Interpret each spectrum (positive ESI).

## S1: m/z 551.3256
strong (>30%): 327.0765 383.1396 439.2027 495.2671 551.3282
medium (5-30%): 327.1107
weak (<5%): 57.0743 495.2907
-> Tentatively bis(2,4-ditert-butylphenyl) phenyl phosphate, CC(C)(C)c1ccc(OP(=O)(Oc2ccccc2)Oc2ccc(C(C)(C)C)cc2C(C)(C)C)c(C(C)(C)C)c1 (C34H47O4P, [M+H]+). Class: Organic phosphoric acids and derivatives. Retention 341 s.
Chance of each structure for C34H47O4P [M+H]+: bis(2,4-ditert-butylphenyl) phenyl phosphate, CC(C)(C)c1ccc(OP(=O)(Oc2ccccc2)Oc2ccc(C(C)(C)C)cc2C(C)(C)C)c(C(C)(C)C)c1 55% | not listed 45%
Annotated peaks: 327.0765: C18H16O4P+ | 383.1396: C22H24O4P+ | 439.2027: C26H32O4P+ | 495.2671: C30H40O4P+ (loss of C4H8) | 551.3282: precursor

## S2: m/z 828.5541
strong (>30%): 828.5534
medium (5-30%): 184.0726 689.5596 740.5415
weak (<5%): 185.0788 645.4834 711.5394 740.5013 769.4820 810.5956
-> C48H79NO8P+; most likely C48H78NO8P as [M+H]+. No structure assigned. Retention 330 s.
Annotated peaks: 184.0726: C5H15NO4P+ | 740.5013: C44H71NO6P+ (loss of C4H8O2) | 828.5534: precursor

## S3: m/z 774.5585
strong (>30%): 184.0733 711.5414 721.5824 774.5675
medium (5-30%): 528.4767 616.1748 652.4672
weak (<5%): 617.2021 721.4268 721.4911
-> Tentative composition C42H81NO9P+. This scan alone may not settle the call. Retention 334 s.

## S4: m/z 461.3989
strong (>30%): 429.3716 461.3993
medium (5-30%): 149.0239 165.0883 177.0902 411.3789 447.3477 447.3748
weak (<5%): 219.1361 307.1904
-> Mass differences fit CH4O to 429.3716. Ranked ion formulas (unconfirmed): C30H53O3+ (45% of fragment height). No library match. Retention 329 s.

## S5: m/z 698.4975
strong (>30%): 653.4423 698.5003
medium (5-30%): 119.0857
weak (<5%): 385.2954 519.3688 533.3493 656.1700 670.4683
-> Mass differences fit C2H7N to 653.4423. Small ions: 119.0857 C9H11+. Ranked ion formulas (unconfirmed): C42H68NO7+ (76% of fragment height); C46H68NO2S+ (72% of fragment height). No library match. Retention 324 s.

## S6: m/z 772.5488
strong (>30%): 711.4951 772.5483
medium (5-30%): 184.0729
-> A weak lead: PC 34:3;O, C42H78NO9P, [M+H]+. This scan alone may not settle the call. Retention 325 s.
Annotated peaks: 184.0729: C5H15NO4P+ | 711.4951: C40H72O8P+ (loss of C2H7NO) | 772.5483: precursor

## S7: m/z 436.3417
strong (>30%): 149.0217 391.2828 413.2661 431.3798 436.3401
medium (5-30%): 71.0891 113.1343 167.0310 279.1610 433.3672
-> Ion formula C26H46NO4+; adduct and structure open. This scan alone may not settle the call. Some main peaks are unassigned, so the spectrum may be mixed. Retention 332 s.

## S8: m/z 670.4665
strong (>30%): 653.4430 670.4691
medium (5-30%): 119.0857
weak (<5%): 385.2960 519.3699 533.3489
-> C40H64NO7+; most likely C40H60O7 as [M+NH4]+. No structure assigned. Retention 323 s.
Chance of each structure for C40H60O7 [M+NH4]+: CCCCCCCCCCCCCCCCCC(=O)OCC(O)C1OC(c2ccc(C)cc2)OC2COC(c3ccc(C)cc3)OC21 30% | CCCCCCCCCCCCCCCCCC(=O)OCC(O)C1OC(c2ccc(C)c(C)c2)OC2COC(c3ccccc3)OC21 (in silico) 3% | CCCCCCCCCCCCCCCC(=O)OCC(O)C1OC(c2ccc(CC)cc2)OC2COC(c3ccc(CC)cc3)OC21 (in silico) 3% | not listed 64%
Annotated peaks: 119.0857: C9H11+ | 653.4430: C40H61O7+ (loss of NH3) | 670.4691: precursor

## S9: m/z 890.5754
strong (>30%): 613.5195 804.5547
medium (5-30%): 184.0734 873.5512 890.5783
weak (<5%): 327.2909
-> Tentative composition C46H85NO13P+. Retention 335 s.

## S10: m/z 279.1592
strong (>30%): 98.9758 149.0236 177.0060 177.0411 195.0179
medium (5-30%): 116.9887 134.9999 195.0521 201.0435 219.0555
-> C16H23O4+; most likely C16H22O4 as [M+H]+. No structure assigned. Some main peaks are unassigned, so the spectrum may be mixed. Retention 331 s.

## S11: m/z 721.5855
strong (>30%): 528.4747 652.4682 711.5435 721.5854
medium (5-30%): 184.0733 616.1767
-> Tentative composition C39H82N2O7P+. This scan alone may not settle the call. Some main peaks are unassigned, so the spectrum may be mixed. Retention 334 s.

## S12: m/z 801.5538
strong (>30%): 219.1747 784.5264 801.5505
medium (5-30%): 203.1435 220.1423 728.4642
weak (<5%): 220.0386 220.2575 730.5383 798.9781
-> Tentatively Irganox 3114, CC(C)(C)c1cc(Cn2c(=O)n(Cc3cc(C(C)(C)C)c(O)c(C(C)(C)C)c3)c(=O)n(Cc3cc(C(C)(C)C)c(O)c(C(C)(C)C)c3)c2=O)cc(C(C)(C)C)c1O (C48H69N3O6, [M+NH4]+). Class: Benzene and substituted derivatives. Retention 339 s.
Chance of each structure for C48H69N3O6 [M+NH4]+: Irganox 3114, CC(C)(C)c1cc(Cn2c(=O)n(Cc3cc(C(C)(C)C)c(O)c(C(C)(C)C)c3)c(=O)n(Cc3cc(C(C)(C)C)c(O)c(C(C)(C)C)c3)c2=O)cc(C(C)(C)C)c1O 66% | not listed 34%
Annotated peaks: 203.1435: C14H19O+ | 219.1747: C15H23O+ | 728.4642: C44H62N3O6+ (loss of C4H11N) | 784.5264: C48H70N3O6+ (loss of NH3) | 801.5505: precursor

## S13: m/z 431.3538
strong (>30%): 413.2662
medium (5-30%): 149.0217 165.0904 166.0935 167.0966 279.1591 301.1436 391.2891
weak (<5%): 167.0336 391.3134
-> Tentative composition C28H47O3+. This scan alone may not settle the call. Retention 332 s.

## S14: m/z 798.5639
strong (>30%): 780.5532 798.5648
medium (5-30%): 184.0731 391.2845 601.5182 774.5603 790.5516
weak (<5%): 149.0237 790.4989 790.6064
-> C44H81NO9P+; most likely C44H80NO9P as [M+H]+. No structure assigned. Class: Glycerophospholipids. Retention 335 s.
Annotated peaks: 149.0237: C8H5O3+ | 184.0731: C5H15NO4P+ | 391.2845: C24H39O4+ | 601.5182: C39H69O4+ | 780.5532: C44H79NO8P+ (loss of H2O) | 798.5648: precursor

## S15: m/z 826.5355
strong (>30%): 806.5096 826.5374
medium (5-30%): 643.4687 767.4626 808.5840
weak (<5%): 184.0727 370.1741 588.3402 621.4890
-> Ion formula C46H78NNaO8P+; adduct and structure open. Retention 340 s.

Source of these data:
Sample origin: Mus musculus
Preparation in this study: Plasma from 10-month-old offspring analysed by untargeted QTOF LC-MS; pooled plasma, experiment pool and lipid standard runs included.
Sample: material: plasma; time: 10 months; treatment: maternal Western diet plus BPA
Project: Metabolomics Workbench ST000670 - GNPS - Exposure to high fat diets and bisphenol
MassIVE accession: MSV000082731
